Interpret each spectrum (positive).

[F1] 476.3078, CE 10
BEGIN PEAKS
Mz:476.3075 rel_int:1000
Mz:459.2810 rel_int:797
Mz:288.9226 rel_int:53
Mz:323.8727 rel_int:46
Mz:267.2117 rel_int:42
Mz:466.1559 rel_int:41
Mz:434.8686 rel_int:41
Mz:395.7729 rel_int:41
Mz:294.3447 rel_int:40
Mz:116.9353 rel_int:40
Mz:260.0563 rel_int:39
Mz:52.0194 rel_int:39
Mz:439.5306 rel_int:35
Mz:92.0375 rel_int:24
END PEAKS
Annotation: [M+NH4]+ of C20H42O11, probably decaethylene glycol, OCCOCCOCCOCCOCCOCCOCCOCCOCCOCCO. This scan alone may not settle the call. Estimated probability 0.76.
Peak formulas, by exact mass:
- 476.3075 precursor
- 459.2810 C20H43O11+ (loss of NH3)
Structure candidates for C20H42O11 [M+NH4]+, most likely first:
- decaethylene glycol, OCCOCCOCCOCCOCCOCCOCCOCCOCCOCCO: 0.76
- none of these: 0.24

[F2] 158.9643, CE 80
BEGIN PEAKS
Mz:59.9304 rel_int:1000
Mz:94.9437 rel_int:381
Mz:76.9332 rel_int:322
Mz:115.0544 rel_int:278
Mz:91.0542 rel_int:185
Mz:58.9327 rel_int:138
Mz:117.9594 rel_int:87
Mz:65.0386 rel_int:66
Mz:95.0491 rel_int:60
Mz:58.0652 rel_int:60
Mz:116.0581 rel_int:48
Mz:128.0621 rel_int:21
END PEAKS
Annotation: Likely inorganic or metal-containing ion. Estimated probability 0.80.

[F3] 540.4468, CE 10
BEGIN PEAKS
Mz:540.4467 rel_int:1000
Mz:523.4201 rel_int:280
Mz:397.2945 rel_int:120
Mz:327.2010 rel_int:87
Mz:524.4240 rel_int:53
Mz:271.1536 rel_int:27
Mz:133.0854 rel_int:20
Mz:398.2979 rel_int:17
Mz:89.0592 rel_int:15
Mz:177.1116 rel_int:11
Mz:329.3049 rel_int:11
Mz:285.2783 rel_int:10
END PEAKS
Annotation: Tentatively CCCCCCCCCCCCCCOCCOCCOCCOCCOCCOCCOCCO or a related isomer (C28H58O8, [M+NH4]+). Estimated probability 0.62.
Peak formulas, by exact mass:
- 540.4467 precursor
- 523.4201 C28H59O8+ (loss of NH3)
- 327.2010 C14H31O8+
- 271.1536 C14H23O5+
Structure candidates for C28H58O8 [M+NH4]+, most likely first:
- CCCCCCCCCCCCCCOCCOCCOCCOCCOCCOCCOCCO: 0.62
- none of these: 0.38

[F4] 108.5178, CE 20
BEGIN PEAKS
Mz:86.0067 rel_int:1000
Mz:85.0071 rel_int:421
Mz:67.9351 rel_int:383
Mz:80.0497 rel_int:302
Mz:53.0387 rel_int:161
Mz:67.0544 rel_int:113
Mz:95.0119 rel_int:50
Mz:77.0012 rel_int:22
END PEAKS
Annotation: No formula scored well. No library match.

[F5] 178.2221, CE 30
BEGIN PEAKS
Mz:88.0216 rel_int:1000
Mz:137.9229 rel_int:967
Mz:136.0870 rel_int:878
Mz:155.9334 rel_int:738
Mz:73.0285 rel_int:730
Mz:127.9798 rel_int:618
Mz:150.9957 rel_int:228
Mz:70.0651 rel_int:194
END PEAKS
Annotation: No formula scored well. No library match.

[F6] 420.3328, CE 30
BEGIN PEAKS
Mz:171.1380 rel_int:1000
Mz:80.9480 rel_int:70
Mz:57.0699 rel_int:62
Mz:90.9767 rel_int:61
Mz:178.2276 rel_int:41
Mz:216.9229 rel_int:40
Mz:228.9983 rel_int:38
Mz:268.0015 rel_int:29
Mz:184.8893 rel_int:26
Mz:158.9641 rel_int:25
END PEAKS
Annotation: Ion formula C22H46NO6+; adduct and structure open. This scan alone may not settle the call. Estimated probability 0.95.
Peak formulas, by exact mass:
- 171.1380 C10H19O2+
- 57.0699 C4H9+

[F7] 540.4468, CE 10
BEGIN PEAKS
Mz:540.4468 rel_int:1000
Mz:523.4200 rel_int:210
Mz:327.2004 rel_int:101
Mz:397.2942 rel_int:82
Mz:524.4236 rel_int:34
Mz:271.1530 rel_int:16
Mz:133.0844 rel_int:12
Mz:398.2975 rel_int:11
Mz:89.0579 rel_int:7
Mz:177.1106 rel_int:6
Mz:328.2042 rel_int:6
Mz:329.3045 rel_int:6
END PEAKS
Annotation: Ion formula C28H62NO8+; adduct and structure open. This scan alone may not settle the call.

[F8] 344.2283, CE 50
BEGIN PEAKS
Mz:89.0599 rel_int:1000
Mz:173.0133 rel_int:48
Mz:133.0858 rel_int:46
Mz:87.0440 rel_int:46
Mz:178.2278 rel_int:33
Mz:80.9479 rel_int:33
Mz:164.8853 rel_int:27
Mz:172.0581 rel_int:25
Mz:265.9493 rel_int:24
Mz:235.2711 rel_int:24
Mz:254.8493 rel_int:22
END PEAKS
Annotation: [M+NH4]+ of C14H30O8, probably heptaethylene glycol, OCCOCCOCCOCCOCCOCCOCCO. This scan alone may not settle the call. Estimated probability 0.81.
Peak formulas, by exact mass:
- 133.0858 C6H13O3+
- 89.0599 C4H9O2+
- 87.0440 C4H7O2+
Structure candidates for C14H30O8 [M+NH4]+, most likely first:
- heptaethylene glycol, OCCOCCOCCOCCOCCOCCOCCO: 0.81
- none of these: 0.19

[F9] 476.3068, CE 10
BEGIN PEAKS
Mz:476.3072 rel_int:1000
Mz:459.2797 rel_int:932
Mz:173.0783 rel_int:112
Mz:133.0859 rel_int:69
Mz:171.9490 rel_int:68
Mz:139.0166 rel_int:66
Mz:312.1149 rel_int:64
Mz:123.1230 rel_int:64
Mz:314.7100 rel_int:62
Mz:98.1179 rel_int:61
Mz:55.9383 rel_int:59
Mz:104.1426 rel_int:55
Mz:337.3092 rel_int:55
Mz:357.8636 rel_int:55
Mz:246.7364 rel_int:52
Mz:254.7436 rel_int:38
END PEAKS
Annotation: [M+NH4]+ of C20H42O11, probably decaethylene glycol, OCCOCCOCCOCCOCCOCCOCCOCCOCCOCCO. Class: Organooxygen compounds. This scan alone may not settle the call. Estimated probability 0.78.
Peak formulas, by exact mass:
- 476.3072 precursor
- 459.2797 C20H43O11+ (loss of NH3)
- 133.0859 C6H13O3+
Structure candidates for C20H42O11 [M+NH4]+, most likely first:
- decaethylene glycol, OCCOCCOCCOCCOCCOCCOCCOCCOCCOCCO: 0.78
- none of these: 0.22

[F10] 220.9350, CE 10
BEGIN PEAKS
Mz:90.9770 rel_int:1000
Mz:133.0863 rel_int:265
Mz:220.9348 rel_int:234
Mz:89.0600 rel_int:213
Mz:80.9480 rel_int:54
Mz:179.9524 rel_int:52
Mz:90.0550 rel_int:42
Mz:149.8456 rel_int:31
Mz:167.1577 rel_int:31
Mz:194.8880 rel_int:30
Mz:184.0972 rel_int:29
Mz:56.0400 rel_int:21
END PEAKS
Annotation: Likely inorganic or metal-containing ion. This scan alone may not settle the call. Estimated probability 0.78.

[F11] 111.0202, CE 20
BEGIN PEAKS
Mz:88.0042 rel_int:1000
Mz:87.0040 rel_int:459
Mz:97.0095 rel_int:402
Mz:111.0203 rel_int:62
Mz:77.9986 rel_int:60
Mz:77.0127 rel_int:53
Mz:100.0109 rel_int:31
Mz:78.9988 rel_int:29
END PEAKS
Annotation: Likely inorganic or metal-containing ion. This scan alone may not settle the call. Estimated probability 0.78.

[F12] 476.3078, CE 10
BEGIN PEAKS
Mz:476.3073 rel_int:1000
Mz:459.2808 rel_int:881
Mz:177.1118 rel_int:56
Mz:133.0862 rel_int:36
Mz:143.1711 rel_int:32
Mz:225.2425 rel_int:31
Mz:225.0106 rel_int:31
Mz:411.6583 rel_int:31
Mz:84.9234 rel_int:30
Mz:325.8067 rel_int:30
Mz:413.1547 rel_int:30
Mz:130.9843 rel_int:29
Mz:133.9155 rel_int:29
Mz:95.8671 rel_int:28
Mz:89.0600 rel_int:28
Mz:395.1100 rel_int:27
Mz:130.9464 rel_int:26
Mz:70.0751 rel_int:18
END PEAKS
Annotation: [M+NH4]+ of C20H42O11, probably decaethylene glycol, OCCOCCOCCOCCOCCOCCOCCOCCOCCOCCO. This scan alone may not settle the call. Estimated probability 0.76.
Peak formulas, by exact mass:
- 476.3073 precursor
- 459.2808 C20H43O11+ (loss of NH3)
- 177.1118 C8H17O4+
- 133.0862 C6H13O3+
Structure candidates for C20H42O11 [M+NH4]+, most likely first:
- decaethylene glycol, OCCOCCOCCOCCOCCOCCOCCOCCOCCOCCO: 0.76
- none of these: 0.24

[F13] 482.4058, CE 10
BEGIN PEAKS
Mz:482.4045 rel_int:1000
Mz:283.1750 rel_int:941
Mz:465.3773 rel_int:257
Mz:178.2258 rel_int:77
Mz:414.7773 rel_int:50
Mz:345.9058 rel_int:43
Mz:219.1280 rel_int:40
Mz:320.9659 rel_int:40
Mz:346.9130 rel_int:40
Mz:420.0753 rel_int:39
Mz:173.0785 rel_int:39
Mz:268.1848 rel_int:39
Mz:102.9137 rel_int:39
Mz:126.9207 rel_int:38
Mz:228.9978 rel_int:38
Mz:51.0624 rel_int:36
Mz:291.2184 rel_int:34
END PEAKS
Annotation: Likely formula C25H52O7 ([M+NH4]+, ion C25H56NO7+). Class: Organooxygen compounds. This scan alone may not settle the call. Estimated probability 0.88.
Peak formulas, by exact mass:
- 482.4045 precursor
- 283.1750 C12H27O7+
Structure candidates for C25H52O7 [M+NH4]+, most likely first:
- CCCCCCCCCCCCCOCCOCCOCCOCCOCCOCCO: 0.20
- CCCCCCCCCCCC(C)OCCOCCOCCOCCOCCOCCO (in silico): 0.09
- none of these: 0.71

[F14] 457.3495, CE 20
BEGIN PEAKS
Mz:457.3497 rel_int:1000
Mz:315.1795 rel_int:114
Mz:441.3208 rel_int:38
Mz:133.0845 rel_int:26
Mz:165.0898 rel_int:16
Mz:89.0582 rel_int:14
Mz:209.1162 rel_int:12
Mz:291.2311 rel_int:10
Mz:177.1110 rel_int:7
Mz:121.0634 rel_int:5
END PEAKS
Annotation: Tentative composition C24H50NaO6+. Another ion of the same compound would help confirm this.

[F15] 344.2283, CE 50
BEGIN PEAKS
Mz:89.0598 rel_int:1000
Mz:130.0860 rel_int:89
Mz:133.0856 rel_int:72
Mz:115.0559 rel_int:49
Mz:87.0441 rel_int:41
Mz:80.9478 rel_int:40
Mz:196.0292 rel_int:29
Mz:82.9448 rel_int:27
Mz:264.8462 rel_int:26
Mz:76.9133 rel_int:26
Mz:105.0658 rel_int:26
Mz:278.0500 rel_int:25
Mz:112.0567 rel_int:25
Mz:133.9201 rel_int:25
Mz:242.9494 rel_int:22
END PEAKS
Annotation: [M+NH4]+ of C14H30O8, probably heptaethylene glycol, OCCOCCOCCOCCOCCOCCOCCO. This scan alone may not settle the call. Estimated probability 0.81.
Peak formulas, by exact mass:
- 133.0856 C6H13O3+
- 89.0598 C4H9O2+
- 87.0441 C4H7O2+
Structure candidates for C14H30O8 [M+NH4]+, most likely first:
- heptaethylene glycol, OCCOCCOCCOCCOCCOCCOCCO: 0.81
- none of these: 0.19

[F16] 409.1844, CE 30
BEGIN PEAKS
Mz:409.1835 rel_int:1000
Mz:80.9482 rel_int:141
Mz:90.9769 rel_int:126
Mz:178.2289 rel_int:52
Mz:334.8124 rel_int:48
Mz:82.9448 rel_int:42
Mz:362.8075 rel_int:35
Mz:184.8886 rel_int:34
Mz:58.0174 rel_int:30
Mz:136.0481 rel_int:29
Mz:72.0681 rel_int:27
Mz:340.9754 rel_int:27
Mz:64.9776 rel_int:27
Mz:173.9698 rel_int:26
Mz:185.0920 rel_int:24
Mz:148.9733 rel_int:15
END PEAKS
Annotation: Tentative composition C16H34KO9+. Another ion of the same compound would help confirm this.

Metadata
Source given for the study: Homo sapiens
Study: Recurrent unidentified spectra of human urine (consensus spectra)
